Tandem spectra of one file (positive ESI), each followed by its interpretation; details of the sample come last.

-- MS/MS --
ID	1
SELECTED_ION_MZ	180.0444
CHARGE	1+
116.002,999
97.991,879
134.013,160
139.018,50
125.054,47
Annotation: Reads as calcium adduct ion (CaC6H10N3O+). Confidence 0.90. Elutes at 303 s.

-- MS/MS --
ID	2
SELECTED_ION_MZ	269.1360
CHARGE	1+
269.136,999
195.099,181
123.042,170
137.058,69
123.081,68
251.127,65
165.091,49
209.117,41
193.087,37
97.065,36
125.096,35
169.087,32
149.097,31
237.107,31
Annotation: C12H22NaO5+; most likely C12H22O5 as [M+Na]+. No structure assigned. Confidence 0.76. Elutes at 305 s.
Peak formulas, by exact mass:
  97.065 = C6H9O+ (loss of C6H13NaO4)
  123.042 = C5H8NaO2+ (loss of C7H14O3)
  123.081 = C8H11O+ (loss of C4H11NaO4)
  125.096 = C8H13O+ (loss of C4H9NaO4)
  137.058 = C6H10NaO2+ (loss of C6H12O3)
  149.097 = C10H13O+ (loss of C2H9NaO4)
  165.091 = C10H13O2+ (loss of C2H9NaO3)
  169.087 = C9H13O3+ (loss of C3H9NaO2)
  195.099 = C9H16NaO3+ (loss of C3H6O2)
  209.117 = C12H17O3+ (loss of H5NaO2)
  269.136 = C12H22NaO5+ precursor

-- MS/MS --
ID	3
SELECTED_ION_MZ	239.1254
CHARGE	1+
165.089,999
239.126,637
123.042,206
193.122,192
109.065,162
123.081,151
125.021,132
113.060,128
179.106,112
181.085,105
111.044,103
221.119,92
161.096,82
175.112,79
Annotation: C11H20NaO4+; most likely C11H20O4 as [M+Na]+. No structure assigned. Confidence 0.87. Elutes at 307 s.
Peak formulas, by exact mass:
  109.065 = C7H9O+ (loss of C4H11NaO3)
  111.044 = C6H7O2+ (loss of C5H13NaO2)
  113.060 = C6H9O2+ (loss of C5H11NaO2)
  123.042 = C5H8NaO2+ (loss of C6H12O2)
  123.081 = C8H11O+ (loss of C3H9NaO3)
  125.021 = C4H6NaO3+ (loss of C7H14O)
  161.096 = C11H13O+ (loss of H7NaO3)
  165.089 = C8H14NaO2+ (loss of C3H6O2)
  179.106 = C11H15O2+ (loss of H5NaO2)
  239.126 = C11H20NaO4+ precursor

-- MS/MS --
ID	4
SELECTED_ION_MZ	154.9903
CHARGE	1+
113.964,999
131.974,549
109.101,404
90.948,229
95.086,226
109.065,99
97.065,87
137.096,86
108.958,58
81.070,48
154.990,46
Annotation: Reads as iron adduct ion (FeC4H7N2O+). Confidence 0.92. Elutes at 295 s.

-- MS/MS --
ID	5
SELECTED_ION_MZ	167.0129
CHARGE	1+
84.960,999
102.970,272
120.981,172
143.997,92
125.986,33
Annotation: Reads as inorganic or metal-containing ion. Confidence 0.80. Elutes at 299 s.

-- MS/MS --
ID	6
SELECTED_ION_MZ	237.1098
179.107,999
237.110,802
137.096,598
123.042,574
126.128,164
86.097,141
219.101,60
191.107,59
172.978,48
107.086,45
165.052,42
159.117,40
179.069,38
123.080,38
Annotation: Low-mass fragments fit 137.096 C9H13O+, 86.097 C5H12N+. Elutes at 302 s.

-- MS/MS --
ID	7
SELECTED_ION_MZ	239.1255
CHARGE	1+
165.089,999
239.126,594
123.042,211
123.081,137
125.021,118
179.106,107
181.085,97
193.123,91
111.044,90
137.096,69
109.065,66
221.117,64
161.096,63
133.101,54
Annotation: C11H20NaO4+; most likely C11H20O4 as [M+Na]+. No structure assigned. Confidence 0.88. Elutes at 302 s.
Peak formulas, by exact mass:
  109.065 = C7H9O+ (loss of C4H11NaO3)
  111.044 = C6H7O2+ (loss of C5H13NaO2)
  123.042 = C5H8NaO2+ (loss of C6H12O2)
  123.081 = C8H11O+ (loss of C3H9NaO3)
  125.021 = C4H6NaO3+ (loss of C7H14O)
  133.101 = C10H13+ (loss of CH7NaO4)
  137.096 = C9H13O+ (loss of C2H7NaO3)
  161.096 = C11H13O+ (loss of H7NaO3)
  165.089 = C8H14NaO2+ (loss of C3H6O2)
  179.106 = C11H15O2+ (loss of H5NaO2)
  239.126 = C11H20NaO4+ precursor

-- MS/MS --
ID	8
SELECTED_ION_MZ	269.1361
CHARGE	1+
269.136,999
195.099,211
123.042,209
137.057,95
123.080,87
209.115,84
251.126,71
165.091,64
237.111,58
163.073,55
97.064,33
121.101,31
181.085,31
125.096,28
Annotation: C12H22NaO5+; most likely C12H22O5 as [M+Na]+. No structure assigned. Confidence 0.76. Elutes at 294 s.
Peak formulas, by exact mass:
  97.064 = C6H9O+ (loss of C6H13NaO4)
  121.101 = C9H13+ (loss of C3H9NaO5)
  123.042 = C5H8NaO2+ (loss of C7H14O3)
  123.080 = C8H11O+ (loss of C4H11NaO4)
  125.096 = C8H13O+ (loss of C4H9NaO4)
  137.057 = C6H10NaO2+ (loss of C6H12O3)
  163.073 = C8H12NaO2+ (loss of C4H10O3)
  165.091 = C10H13O2+ (loss of C2H9NaO3)
  195.099 = C9H16NaO3+ (loss of C3H6O2)
  209.115 = C10H18NaO3+ (loss of C2H4O2)
  237.111 = C11H18NaO4+ (loss of CH4O)
  251.126 = C12H20NaO4+ (loss of H2O)
  269.136 = C12H22NaO5+ precursor

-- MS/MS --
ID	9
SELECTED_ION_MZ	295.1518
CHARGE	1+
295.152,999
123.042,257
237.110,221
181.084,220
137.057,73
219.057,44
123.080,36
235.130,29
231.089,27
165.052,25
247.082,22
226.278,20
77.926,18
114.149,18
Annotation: Tentative composition C14H24NaO5+. Confidence 0.75. Elutes at 309 s.
Peak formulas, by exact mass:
  123.042 = C5H8NaO2+ (loss of C9H16O3)
  123.080 = C8H11O+ (loss of C6H13NaO4)
  137.057 = C6H10NaO2+ (loss of C8H14O3)
  165.052 = C7H10NaO3+ (loss of C7H14O2)
  181.084 = C8H14NaO3+ (loss of C6H10O2)
  235.130 = C12H20NaO3+ (loss of C2H4O2)
  237.110 = C11H18NaO4+ (loss of C3H6O)
  295.152 = C14H24NaO5+ precursor

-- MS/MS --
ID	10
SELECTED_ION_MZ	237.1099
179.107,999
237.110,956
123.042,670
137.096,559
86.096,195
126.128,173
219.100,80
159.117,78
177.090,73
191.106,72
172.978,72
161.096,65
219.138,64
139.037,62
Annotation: Low-mass fragments fit 137.096 C9H13O+, 86.096 C5H12N+. Elutes at 297 s.

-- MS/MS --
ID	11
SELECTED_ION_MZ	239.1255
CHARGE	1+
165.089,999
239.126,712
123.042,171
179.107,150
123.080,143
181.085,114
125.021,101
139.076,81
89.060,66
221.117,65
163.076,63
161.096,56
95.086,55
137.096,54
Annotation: C11H20NaO4+; most likely C11H20O4 as [M+Na]+. No structure assigned. Confidence 0.88. Elutes at 297 s.
Peak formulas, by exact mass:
  89.060 = C4H9O2+ (loss of C7H11NaO2)
  95.086 = C7H11+ (loss of C4H9NaO4)
  123.042 = C5H8NaO2+ (loss of C6H12O2)
  123.080 = C8H11O+ (loss of C3H9NaO3)
  125.021 = C4H6NaO3+ (loss of C7H14O)
  137.096 = C9H13O+ (loss of C2H7NaO3)
  139.076 = C8H11O2+ (loss of C3H9NaO2)
  161.096 = C11H13O+ (loss of H7NaO3)
  165.089 = C8H14NaO2+ (loss of C3H6O2)
  179.107 = C11H15O2+ (loss of H5NaO2)
  239.126 = C11H20NaO4+ precursor

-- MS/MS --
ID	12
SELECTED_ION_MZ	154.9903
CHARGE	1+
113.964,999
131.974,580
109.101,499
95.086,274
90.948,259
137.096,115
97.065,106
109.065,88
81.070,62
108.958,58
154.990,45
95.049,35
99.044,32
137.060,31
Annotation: Reads as iron adduct ion (FeC4H7N2O+). Confidence 0.92. Elutes at 306 s.

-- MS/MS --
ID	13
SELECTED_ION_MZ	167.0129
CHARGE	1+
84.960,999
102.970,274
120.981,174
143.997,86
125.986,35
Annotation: Reads as inorganic or metal-containing ion. Confidence 0.80. Elutes at 304 s.

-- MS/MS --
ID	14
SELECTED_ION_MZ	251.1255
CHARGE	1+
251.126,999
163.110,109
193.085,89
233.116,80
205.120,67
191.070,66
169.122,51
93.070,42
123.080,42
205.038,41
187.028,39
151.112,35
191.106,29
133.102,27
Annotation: Tentative composition C12H20NaO4+. Confidence 0.71. Elutes at 299 s.
Peak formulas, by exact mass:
  93.070 = C7H9+ (loss of C5H11NaO4)
  123.080 = C8H11O+ (loss of C4H9NaO3)
  133.102 = C10H13+ (loss of C2H7NaO4)
  151.112 = C10H15O+ (loss of C2H5NaO3)
  163.110 = C9H16NaO+ (loss of C3H4O3)
  169.122 = C10H17O2+ (loss of C2H3NaO2)
  191.106 = C12H15O2+ (loss of H5NaO2)
  205.120 = C11H18NaO2+ (loss of CH2O2)
  233.116 = C12H18NaO3+ (loss of H2O)
  251.126 = C12H20NaO4+ precursor

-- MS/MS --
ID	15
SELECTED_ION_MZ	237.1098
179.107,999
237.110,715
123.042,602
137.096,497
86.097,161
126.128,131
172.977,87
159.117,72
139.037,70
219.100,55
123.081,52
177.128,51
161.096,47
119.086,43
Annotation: Low-mass fragments fit 137.096 C9H13O+, 123.081 C8H11O+, 86.097 C5H12N+. Elutes at 307 s.

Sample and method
Mass spectrometer: Q Exactive
Run type: blank
Method: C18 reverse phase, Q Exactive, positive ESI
Title: Lab ETNP 2017 and 2018
